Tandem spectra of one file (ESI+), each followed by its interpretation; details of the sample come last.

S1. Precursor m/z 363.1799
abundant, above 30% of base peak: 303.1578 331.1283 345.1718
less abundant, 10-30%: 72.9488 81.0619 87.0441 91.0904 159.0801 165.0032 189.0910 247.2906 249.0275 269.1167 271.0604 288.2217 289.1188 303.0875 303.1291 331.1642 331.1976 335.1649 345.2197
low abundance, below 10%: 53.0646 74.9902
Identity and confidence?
Tentative composition C20H27O6+. Retention 5.3 min.

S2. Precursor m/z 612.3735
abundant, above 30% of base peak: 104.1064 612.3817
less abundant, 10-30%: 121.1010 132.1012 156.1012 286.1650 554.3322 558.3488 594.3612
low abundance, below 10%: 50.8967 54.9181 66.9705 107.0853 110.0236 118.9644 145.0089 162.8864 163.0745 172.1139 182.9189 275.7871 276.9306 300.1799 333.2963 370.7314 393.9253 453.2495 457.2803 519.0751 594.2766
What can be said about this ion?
Neutral losses: H2O to 594.3612. Fragments with one fitting formula: 156.1012 C8H14NO2+, 132.1012 C6H14NO2+, 121.1010 C9H13+, 110.0236 C5H4NO2+, 107.0853 C8H11+, 104.1064 C5H14NO+. Retention 6.0 min.

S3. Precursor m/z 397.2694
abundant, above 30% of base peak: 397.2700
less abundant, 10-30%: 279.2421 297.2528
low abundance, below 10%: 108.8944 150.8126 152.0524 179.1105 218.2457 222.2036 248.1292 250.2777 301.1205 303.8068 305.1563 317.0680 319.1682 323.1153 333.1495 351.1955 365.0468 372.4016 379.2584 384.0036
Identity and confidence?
Tentative composition C21H37N2O5+. A better scan would help confirm this. Retention 5.4 min.
Peaks: 279.2421 C17H31N2O+ (loss of C4H6O4) | 297.2528 C17H33N2O2+ (loss of C4H4O3) | 379.2584 C21H35N2O4+ (loss of H2O) | 397.2700 C21H37N2O5+ (precursor)

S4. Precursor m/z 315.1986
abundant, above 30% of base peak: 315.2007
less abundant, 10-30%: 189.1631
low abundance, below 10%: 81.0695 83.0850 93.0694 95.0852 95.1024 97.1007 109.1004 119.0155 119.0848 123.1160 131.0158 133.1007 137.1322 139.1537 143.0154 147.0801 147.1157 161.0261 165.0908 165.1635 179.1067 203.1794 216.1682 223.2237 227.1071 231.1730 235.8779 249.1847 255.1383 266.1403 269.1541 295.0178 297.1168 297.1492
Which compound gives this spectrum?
Ranked ion formulas (unconfirmed): C17H31O3S+ 0.89. If C17H31O3S+: fragments: 249.1847 C16H25O2+, 231.1730 C16H23O+, 203.1794 C15H23+, 189.1631 C14H21+, 179.1067 C11H15O2+, 165.1635 C12H21+, 165.0908 C10H13O2+, 161.0261 C6H9O3S+, 147.1157 C11H15+, 147.0801 C10H11O+, 143.0154 C6H7O2S+, 137.1322 C10H17+, 133.1007 C10H13+, 131.0158 C5H7O2S+, 123.1160 C9H15+, 119.0848 C9H11+, 119.0155 C4H7O2S+, 109.1004 C8H13+, 97.1007 C7H13+, 95.0852 C7H11+, 93.0694 C7H9+, 83.0850 C6H11+, 81.0695 C6H9+. Retention 5.4 min.

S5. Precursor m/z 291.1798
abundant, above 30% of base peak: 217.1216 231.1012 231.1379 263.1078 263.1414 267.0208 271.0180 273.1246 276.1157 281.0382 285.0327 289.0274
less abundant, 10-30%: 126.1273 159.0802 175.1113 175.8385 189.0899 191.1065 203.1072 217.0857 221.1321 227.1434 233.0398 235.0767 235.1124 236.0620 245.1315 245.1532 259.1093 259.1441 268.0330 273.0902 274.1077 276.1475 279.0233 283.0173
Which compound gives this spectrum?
Tentative composition C14H27O6+. The call may need more than this one scan. Retention 5.2 min.

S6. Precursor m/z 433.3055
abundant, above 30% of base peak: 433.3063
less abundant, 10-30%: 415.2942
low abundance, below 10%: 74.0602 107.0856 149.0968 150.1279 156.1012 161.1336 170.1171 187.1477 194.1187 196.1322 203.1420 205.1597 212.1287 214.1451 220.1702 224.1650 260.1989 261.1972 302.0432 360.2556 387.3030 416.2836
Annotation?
C25H41N2O4+; most likely C25H40N2O4 as [M+H]+. No structure assigned. Retention 5.8 min.
Peaks: 156.1012 C8H14NO2+ | 170.1171 C9H16NO2+ | 196.1322 C11H18NO2+ | 203.1420 C14H19O+ | 260.1989 C17H26NO+ (loss of C8H15NO3) | 415.2942 C25H39N2O3+ (loss of H2O) | 433.3063 C25H41N2O4+ (precursor)

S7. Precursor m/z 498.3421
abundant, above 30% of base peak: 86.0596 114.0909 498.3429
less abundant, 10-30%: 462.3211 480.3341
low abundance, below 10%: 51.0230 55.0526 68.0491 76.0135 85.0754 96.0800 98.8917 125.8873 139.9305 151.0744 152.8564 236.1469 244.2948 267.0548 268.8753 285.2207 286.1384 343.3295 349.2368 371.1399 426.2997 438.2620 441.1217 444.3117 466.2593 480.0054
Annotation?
Fragments with one fitting formula: 114.0909 C6H12NO+, 96.0800 C6H10N+, 86.0596 C4H8NO+. Retention 5.3 min.

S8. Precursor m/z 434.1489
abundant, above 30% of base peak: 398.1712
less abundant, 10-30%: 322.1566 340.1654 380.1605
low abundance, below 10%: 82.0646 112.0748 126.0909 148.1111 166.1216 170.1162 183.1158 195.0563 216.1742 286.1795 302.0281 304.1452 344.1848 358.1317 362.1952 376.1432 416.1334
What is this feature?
Neutral losses: HCl to 398.1712. Fragments with one fitting formula: 166.1216 C10H16NO+, 126.0909 C7H12NO+, 82.0646 C5H8N+. Retention 5.8 min.

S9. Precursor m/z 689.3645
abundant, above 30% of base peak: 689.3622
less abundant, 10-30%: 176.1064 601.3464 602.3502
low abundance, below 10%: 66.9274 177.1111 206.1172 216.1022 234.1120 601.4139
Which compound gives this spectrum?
Ranked ion formulas (unconfirmed): C36H53N2O11+ 0.08. Retention 5.6 min.

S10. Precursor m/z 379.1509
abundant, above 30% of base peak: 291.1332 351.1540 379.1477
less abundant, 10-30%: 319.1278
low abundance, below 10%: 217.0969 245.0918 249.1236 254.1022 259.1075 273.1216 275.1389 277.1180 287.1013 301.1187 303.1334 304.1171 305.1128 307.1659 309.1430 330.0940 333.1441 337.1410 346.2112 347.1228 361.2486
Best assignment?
Tentative composition C18H23N2O7+. Retention 5.3 min.
Peaks: 245.0918 C13H13N2O3+ (loss of C5H10O4) | 259.1075 C14H15N2O3+ (loss of C4H8O4) | 277.1180 C14H17N2O4+ (loss of C4H6O3) | 287.1013 C15H15N2O4+ (loss of C3H8O3) | 291.1332 C15H19N2O4+ (loss of C3H4O3) | 303.1334 C16H19N2O4+ (loss of C2H4O3) | 304.1171 C16H18NO5+ (loss of C2H5NO2) | 305.1128 C15H17N2O5+ (loss of C3H6O2) | 309.1430 C15H21N2O5+ (loss of C3H2O2) | 319.1278 C16H19N2O5+ (loss of C2H4O2) | 347.1228 C17H19N2O6+ (loss of CH4O) | 351.1540 C17H23N2O6+ (loss of CO) | 379.1477 C18H23N2O7+ (precursor)

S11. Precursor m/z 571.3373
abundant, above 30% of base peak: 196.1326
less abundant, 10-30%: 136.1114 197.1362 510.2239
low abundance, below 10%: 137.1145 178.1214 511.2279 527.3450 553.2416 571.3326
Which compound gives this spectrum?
Fragments with one fitting formula: 136.1114 C9H14N+. Ranked ion formulas (unconfirmed): C32H47N2O7+ 0.28. Retention 6.0 min.

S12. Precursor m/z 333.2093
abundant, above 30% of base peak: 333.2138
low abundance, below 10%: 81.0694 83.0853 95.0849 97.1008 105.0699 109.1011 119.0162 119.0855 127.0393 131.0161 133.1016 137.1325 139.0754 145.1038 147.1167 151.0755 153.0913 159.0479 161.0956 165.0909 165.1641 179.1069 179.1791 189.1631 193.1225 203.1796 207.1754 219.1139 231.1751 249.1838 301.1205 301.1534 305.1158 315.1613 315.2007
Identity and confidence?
Fragments with one fitting formula: 109.1011 C8H13+, 97.1008 C7H13+, 95.0849 C7H11+, 83.0853 C6H11+, 81.0694 C6H9+. Retention 5.2 min.

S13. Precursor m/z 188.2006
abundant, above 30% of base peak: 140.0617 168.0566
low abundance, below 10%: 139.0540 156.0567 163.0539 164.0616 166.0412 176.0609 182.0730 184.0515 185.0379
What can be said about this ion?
Composition C11H26NO+; not identified further. A better scan would help confirm this. Retention 6.0 min.

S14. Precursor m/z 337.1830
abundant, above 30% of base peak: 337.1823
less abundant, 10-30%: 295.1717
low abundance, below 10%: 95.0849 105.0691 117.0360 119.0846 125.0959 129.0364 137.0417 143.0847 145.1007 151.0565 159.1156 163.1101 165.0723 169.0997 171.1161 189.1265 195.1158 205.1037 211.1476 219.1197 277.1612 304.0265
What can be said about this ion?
Tentative composition C19H29O3S+. Retention 5.3 min.
Peaks: 105.0691 C8H9+ | 117.0360 C5H9OS+ | 125.0959 C8H13O+ | 129.0364 C6H9OS+ | 137.0417 C8H9S+ | 143.0847 C11H11+ (loss of C8H18O3S) | 145.1007 C11H13+ (loss of C8H16O3S) | 151.0565 C9H11S+ (loss of C10H18O3) | 159.1156 C12H15+ (loss of C7H14O3S) | 171.1161 C13H15+ (loss of C6H14O3S) | 277.1612 C17H25OS+ (loss of C2H4O2) | 295.1717 C17H27O2S+ (loss of C2H2O) | 337.1823 C19H29O3S+ (precursor)

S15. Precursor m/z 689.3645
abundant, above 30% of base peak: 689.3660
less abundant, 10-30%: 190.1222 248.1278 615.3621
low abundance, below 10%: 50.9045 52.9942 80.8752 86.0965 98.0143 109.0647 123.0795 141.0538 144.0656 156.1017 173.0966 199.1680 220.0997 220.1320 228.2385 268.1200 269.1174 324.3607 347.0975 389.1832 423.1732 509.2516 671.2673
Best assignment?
Neutral losses: C2H2O3 to 615.3621. Fragments with one fitting formula: 141.0538 C7H9O3+, 123.0795 C8H11O+, 109.0647 C7H9O+. Retention 5.2 min.

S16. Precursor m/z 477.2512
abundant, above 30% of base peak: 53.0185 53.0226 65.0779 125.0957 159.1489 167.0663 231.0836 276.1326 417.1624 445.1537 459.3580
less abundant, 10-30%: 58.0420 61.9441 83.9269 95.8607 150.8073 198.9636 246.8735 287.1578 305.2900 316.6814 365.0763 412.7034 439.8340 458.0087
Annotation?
Fragments with one fitting formula: 159.1489 C8H19N2O+, 125.0957 C8H13O+. Retention 5.4 min.

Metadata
Source given for the study: environmental samples
Acquired on: LTQ Orbitrap Elite
This injection: material: seawater dissolved organic matter; setting: coastal pier, diel sampling; method: positive mode DDA LC-MS/MS, LTQ Orbitrap Elite; extract: PPL solid-phase extraction
Project: Scripps Diel Pier Study 2022 DOM Positive Mode
